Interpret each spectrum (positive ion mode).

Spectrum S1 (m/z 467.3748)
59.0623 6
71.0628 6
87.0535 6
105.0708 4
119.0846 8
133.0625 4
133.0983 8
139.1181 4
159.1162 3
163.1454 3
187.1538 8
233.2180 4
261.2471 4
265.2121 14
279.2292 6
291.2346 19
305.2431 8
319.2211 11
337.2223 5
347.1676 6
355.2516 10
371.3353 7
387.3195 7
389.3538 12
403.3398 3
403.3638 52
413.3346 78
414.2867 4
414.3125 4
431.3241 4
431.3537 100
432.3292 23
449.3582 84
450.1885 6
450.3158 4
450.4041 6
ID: Precursor loses 2 H2O to 431.3537. Fragments with one fitting formula: 119.0846 C9H11+. Formula: undetermined. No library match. Elutes at 64 s.

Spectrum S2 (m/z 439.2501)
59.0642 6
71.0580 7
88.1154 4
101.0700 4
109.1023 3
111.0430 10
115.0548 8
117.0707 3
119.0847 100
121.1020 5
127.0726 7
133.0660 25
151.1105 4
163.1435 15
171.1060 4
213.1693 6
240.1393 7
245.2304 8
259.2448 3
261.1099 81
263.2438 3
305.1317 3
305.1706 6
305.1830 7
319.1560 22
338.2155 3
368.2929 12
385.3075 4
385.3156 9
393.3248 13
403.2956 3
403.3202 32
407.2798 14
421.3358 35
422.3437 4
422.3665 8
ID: Fragments with one fitting formula: 163.1435 C7H19N2O2+, 121.1020 C9H13+, 119.0847 C9H11+, 115.0548 C9H7+. Formula: undetermined. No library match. Elutes at 62 s.

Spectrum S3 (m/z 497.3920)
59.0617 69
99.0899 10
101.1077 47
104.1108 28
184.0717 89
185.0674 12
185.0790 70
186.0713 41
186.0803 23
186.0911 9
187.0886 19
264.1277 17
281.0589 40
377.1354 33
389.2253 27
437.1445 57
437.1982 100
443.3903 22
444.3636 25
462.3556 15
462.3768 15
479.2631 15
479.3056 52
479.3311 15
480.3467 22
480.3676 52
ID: Precursor loses H2O + NH3 to 462.3556. Fragments with one fitting formula: 101.1077 C5H13N2+. Formula: undetermined. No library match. Elutes at 69 s.

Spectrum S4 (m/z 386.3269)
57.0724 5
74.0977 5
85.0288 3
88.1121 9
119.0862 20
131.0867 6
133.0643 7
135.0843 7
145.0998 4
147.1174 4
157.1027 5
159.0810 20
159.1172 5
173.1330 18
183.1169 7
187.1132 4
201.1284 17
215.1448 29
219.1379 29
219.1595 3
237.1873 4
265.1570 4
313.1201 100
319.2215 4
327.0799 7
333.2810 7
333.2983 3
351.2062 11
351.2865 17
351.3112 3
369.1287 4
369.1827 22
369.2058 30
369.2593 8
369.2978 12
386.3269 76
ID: Fragments with one fitting formula: 173.1330 C13H17+, 159.1172 C12H15+, 119.0862 C9H11+, 88.1121 C5H14N+. Formula: undetermined. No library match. Elutes at 67 s.

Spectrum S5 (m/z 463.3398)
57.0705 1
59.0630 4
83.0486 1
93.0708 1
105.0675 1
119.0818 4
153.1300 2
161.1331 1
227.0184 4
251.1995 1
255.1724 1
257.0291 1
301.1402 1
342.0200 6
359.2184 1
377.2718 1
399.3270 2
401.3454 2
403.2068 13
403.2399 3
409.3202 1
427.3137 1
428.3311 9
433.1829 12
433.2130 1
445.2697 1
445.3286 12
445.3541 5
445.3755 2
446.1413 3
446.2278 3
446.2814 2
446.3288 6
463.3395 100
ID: Precursor loses H2O to 445.3286. Fragments with one fitting formula: 161.1331 C12H17+, 57.0705 C4H9+. Formula: undetermined. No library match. Elutes at 64 s.

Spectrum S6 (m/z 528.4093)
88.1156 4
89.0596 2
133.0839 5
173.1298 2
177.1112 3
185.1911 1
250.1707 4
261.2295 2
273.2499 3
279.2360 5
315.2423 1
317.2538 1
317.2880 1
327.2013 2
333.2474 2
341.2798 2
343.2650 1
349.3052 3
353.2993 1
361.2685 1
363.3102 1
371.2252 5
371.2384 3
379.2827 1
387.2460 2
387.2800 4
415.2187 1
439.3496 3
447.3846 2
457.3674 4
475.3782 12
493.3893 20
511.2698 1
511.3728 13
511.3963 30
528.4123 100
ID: The ion is C26H58NO9+. A better scan would help confirm this. Elutes at 67 s.

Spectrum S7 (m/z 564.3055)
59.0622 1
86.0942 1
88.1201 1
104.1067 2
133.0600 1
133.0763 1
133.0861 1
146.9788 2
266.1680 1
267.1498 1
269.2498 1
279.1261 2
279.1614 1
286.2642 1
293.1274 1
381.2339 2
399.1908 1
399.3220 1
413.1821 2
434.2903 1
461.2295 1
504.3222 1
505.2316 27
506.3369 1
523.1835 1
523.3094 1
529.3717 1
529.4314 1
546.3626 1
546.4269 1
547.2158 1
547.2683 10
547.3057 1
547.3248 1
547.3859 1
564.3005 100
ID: Precursor loses C3H9N to 505.2316. Fragments with one fitting formula: 104.1067 C5H14NO+. Formula: undetermined. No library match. Elutes at 64 s.

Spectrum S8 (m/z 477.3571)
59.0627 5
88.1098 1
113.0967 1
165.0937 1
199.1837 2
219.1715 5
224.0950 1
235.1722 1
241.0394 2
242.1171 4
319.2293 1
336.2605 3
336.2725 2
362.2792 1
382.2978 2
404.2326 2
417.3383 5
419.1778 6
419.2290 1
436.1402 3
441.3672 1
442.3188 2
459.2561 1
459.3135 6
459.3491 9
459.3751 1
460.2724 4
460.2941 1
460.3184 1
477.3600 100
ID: Precursor loses H2O + NH3 to 442.3188. Fragments with one fitting formula: 113.0967 C7H13O+. Formula: undetermined. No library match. Elutes at 69 s.

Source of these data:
Sample: run type: pooled QC; method: QTOF positive mode
Study: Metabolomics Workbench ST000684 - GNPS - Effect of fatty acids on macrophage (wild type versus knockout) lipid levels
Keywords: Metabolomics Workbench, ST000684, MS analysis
